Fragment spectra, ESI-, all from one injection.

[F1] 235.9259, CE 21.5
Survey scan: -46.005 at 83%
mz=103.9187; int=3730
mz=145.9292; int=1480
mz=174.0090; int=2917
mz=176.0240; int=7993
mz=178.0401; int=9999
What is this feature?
Reads as inorganic or metal-containing ion. This scan alone may not settle the call. It comes off at 11.4 min.

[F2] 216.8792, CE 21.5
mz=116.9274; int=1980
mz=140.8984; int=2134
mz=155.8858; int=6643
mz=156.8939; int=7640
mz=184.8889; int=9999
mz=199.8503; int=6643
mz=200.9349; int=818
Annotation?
Reads as inorganic or metal-containing ion. The spectrum may be mixed. It comes off at 11.4 min.

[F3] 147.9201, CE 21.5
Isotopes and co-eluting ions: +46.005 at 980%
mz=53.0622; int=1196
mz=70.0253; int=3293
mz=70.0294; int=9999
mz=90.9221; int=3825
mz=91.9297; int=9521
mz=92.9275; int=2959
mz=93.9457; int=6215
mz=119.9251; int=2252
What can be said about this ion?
Reads as inorganic or metal-containing ion. It comes off at 11.4 min.

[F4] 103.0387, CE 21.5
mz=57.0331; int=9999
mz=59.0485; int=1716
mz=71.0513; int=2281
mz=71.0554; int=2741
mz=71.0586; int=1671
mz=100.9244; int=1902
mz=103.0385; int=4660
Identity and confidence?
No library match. No confident formula. Precursor loses CO2 to 59.0485, CH2O2 to 57.0331. It comes off at 11.4 min.

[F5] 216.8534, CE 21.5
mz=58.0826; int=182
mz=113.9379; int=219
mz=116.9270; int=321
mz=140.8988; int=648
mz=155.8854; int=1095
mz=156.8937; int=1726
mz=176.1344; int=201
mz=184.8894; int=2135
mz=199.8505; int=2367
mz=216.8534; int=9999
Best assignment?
Reads as inorganic or metal-containing ion. It comes off at 11.4 min.

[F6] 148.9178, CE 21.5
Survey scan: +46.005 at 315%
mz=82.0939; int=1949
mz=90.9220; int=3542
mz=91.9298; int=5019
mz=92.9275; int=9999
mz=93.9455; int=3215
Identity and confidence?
Reads as inorganic or metal-containing ion. It comes off at 11.4 min.

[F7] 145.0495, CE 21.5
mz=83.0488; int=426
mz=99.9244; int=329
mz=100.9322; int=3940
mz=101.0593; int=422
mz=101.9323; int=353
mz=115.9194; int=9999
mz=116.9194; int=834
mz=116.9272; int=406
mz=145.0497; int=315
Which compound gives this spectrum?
Reads as inorganic or metal-containing ion. The spectrum may be mixed. It comes off at 11.4 min.

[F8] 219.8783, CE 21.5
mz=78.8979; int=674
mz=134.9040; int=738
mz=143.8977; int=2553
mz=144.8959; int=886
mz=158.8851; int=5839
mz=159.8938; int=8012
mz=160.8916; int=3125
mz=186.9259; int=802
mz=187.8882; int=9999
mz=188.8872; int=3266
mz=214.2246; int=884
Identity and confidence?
Reads as inorganic or metal-containing ion. It comes off at 11.4 min.

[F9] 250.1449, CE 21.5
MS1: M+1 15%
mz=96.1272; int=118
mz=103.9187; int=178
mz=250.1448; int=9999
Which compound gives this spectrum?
Reads as inorganic or metal-containing ion. This scan alone may not settle the call. It comes off at 11.4 min.

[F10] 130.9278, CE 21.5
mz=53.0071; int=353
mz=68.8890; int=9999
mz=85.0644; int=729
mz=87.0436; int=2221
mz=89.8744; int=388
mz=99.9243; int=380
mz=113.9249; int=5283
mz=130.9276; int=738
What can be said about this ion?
Reads as inorganic or metal-containing ion. The spectrum may be mixed. It comes off at 11.4 min.

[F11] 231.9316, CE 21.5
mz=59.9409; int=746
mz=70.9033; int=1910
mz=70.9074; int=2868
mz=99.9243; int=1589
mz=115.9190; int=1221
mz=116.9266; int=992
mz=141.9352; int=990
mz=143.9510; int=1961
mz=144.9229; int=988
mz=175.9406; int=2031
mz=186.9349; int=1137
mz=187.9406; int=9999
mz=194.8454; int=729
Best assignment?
Reads as inorganic or metal-containing ion. It comes off at 11.4 min.

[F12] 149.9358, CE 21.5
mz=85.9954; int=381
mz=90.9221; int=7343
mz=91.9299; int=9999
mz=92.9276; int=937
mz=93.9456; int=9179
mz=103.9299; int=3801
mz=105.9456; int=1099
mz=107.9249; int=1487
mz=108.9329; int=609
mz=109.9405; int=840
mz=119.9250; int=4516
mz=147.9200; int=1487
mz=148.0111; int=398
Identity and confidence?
Reads as inorganic or metal-containing ion. It comes off at 11.4 min.

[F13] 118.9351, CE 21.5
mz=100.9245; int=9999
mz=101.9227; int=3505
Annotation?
Reads as inorganic or metal-containing ion. This scan alone may not settle the call. The spectrum may be mixed. It comes off at 11.4 min.

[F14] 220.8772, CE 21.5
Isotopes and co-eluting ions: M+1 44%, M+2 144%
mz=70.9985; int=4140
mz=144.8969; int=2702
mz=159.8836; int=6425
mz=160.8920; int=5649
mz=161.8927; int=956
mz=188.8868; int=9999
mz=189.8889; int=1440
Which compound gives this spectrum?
Reads as inorganic or metal-containing ion. It comes off at 11.4 min.

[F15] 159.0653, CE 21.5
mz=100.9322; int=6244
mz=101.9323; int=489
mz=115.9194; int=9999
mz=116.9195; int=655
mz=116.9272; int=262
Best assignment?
Reads as inorganic or metal-containing ion. The spectrum may be mixed. It comes off at 11.4 min.

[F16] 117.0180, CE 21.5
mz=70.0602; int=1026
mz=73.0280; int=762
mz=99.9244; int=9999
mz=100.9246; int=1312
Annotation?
Reads as inorganic or metal-containing ion. The spectrum may be mixed. It comes off at 11.4 min.

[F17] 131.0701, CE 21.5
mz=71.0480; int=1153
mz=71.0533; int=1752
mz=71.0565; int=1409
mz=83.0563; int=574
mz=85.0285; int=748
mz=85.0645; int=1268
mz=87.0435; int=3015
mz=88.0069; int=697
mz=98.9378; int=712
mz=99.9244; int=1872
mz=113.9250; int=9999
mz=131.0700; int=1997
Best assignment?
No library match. No confident formula. The spectrum may be mixed. It comes off at 11.4 min.

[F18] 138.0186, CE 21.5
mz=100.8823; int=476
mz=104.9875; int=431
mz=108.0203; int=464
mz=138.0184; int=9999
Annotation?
Reads as inorganic or metal-containing ion. This scan alone may not settle the call. It comes off at 11.4 min.

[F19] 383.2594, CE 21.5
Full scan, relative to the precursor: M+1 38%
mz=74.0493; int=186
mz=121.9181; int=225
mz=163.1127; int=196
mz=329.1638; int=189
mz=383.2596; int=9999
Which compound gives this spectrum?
Ion formula probably C25H35O3-. This scan alone may not settle the call. It comes off at 11.4 min.

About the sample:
Sample origin: Solanum lycopersicum
Acquired on: Thermo Q Exactive Plus Orbitrap
Preparation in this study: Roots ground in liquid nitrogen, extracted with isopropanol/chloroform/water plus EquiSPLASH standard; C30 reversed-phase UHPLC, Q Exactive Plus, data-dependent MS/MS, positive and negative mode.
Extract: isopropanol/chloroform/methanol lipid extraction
Material: roots
Method: C30 reversed phase, negative mode
Strain: Moneymaker
Treatment: control (no waterlogging)
Dataset: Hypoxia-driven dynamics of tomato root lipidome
